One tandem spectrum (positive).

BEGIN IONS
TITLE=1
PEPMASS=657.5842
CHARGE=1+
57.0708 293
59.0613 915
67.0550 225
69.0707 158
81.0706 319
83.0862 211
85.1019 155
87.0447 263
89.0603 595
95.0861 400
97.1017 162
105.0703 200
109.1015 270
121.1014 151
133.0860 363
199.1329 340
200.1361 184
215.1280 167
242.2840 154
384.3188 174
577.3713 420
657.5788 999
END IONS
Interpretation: Best ion formula, uncertain: C39H78NO6+. What was isolated is the M+1 isotope of that ion. Estimated probability 0.60. CE 25.

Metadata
Sample origin: Mus musculus
Mass spectrometer: Thermo Q Exactive Plus Orbitrap
Study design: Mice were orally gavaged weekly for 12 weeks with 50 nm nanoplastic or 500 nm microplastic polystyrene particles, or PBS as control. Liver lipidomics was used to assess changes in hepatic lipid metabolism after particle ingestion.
Sample metadata: treatment: 500 nm polystyrene microplastic; time: 12 weeks; dose: 100 mg/kg body weight weekly; material: liver; sample source: Liver
Data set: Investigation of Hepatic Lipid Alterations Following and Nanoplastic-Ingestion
